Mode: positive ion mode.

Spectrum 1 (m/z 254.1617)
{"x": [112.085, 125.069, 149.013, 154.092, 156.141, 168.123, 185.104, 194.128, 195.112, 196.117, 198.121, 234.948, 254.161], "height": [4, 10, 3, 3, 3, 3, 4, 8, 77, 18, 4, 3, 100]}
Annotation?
[M+H]+ of C11H19N5O2; a weak lead is Verpacamide A, NC(N)=NCCCC1NC(=O)C2CCCN2C1=O or something close to it. Class: Carboxylic acids and derivatives. This scan alone may not settle the call. Estimated probability 0.61. RT = 1.7 min.
Assigned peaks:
  m/z 125.069 C6H9N2O+ (loss of C5H11N3O)
  m/z 168.123 C7H14N5+ (loss of C4H6O2)
  m/z 194.128 C10H16N3O+ (loss of CH4N2O)
  m/z 195.112 C10H15N2O2+ (loss of CH5N3)
  m/z 254.161 C11H20N5O2+ precursor
Ranked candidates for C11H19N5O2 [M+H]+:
  Verpacamide A, NC(N)=NCCCC1NC(=O)C2CCCN2C1=O: 61%
  other: 39%

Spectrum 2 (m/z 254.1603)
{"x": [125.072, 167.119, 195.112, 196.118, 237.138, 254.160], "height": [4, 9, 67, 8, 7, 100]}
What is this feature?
[M+H]+ of C11H19N5O2; a weak lead is Verpacamide A, NC(N)=NCCCC1NC(=O)C2CCCN2C1=O or something close to it. Class: Carboxylic acids and derivatives. This scan alone may not settle the call. Estimated probability 0.62. RT = 1.7 min.
Assigned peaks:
  m/z 195.112 C10H15N2O2+ (loss of CH5N3)
  m/z 254.160 C11H20N5O2+ precursor
Ranked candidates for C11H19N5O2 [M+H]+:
  Verpacamide A, NC(N)=NCCCC1NC(=O)C2CCCN2C1=O: 62%
  other: 38%

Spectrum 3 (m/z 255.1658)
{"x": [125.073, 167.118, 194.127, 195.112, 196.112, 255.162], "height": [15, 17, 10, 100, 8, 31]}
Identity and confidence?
Tentative composition C11H20N5O2+. The selected precursor is its M+1 isotope peak. Estimated probability 0.56. RT = 1.8 min

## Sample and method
Sample origin: Homo sapiens
Acquired on: maXis
Study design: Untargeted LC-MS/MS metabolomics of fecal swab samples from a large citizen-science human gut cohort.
Material: feces
Clinical group: unhealthy (not otherwise specified)
Extract: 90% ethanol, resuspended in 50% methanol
Study: AmericanGut3K dataset
